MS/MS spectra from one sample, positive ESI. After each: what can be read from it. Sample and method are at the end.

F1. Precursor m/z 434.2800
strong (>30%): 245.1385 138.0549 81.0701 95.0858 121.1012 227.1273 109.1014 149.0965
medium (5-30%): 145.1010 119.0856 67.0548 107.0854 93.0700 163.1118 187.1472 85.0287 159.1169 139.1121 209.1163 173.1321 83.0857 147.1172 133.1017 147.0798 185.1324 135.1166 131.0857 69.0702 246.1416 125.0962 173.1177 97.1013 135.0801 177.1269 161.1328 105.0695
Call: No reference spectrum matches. Formula: undetermined. Small ions: 161.1328 C12H17+, 159.1169 C12H15+, 147.1172 C11H15+, 145.1010 C11H13+, 135.1166 C10H15+, 133.1017 C10H13+, 131.0857 C10H11+, 121.1012 C9H13+, 119.0856 C9H11+, 109.1014 C8H13+, 107.0854 C8H11+, 105.0695 C8H9+, 97.1013 C7H13+, 95.0858 C7H11+, 93.0700 C7H9+, 85.0287 C4H5O2+, 83.0857 C6H11+, 81.0701 C6H9+, 69.0702 C5H9+, 67.0548 C5H7+. Retention time: 4.3 min.

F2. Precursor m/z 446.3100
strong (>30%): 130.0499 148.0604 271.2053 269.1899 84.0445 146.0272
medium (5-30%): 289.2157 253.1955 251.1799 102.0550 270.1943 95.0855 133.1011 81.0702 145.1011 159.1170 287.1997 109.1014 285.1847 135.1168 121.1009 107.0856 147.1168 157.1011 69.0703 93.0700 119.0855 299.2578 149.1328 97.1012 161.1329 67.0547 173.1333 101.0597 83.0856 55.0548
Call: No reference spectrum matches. Formula: undetermined. Small ions: 173.1333 C13H17+, 161.1329 C12H17+, 159.1170 C12H15+, 157.1011 C12H13+, 149.1328 C11H17+, 147.1168 C11H15+, 145.1011 C11H13+, 135.1168 C10H15+, 133.1011 C10H13+, 130.0499 C5H8NO3+, 121.1009 C9H13+, 119.0855 C9H11+, 109.1014 C8H13+, 107.0856 C8H11+, 102.0550 C4H8NO2+, 97.1012 C7H13+, 95.0855 C7H11+, 93.0700 C7H9+, 84.0445 C4H6NO+, 83.0856 C6H11+, 81.0702 C6H9+, 69.0703 C5H9+, 67.0547 C5H7+, 55.0548 C4H7+. Retention time: 4.3 min.

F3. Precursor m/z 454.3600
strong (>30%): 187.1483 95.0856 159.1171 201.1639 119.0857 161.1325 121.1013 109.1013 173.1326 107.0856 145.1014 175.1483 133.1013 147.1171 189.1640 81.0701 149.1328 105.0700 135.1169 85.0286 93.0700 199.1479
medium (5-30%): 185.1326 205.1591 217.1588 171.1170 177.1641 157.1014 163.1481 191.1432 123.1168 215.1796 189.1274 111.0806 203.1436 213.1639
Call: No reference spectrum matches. Formula: undetermined. Small ions: 173.1326 C13H17+, 171.1170 C13H15+, 163.1481 C12H19+, 161.1325 C12H17+, 159.1171 C12H15+, 157.1014 C12H13+, 149.1328 C11H17+, 147.1171 C11H15+, 145.1014 C11H13+, 135.1169 C10H15+, 133.1013 C10H13+, 123.1168 C9H15+, 121.1013 C9H13+, 119.0857 C9H11+, 109.1013 C8H13+, 107.0856 C8H11+, 105.0700 C8H9+, 95.0856 C7H11+, 93.0700 C7H9+, 85.0286 C4H5O2+, 81.0701 C6H9+. Retention time: 4.3 min.

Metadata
Species: Mus musculus
Acquired on: Q Exactive
Preparation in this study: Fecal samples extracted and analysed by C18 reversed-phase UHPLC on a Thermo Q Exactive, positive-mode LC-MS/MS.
Treatment: control (no sleep disruption)
Latitude and longitude as deposited: 42.06 N, 87.67 W
Method: C18 RP UHPLC, Q Exactive, positive mode
Medium: regular chow diet
Time: day 4 of sleep disruption
Strain: C57BL/6N
Material: feces
Data set: ONR MouseStudy
Keywords: Sleep Disruption
MassIVE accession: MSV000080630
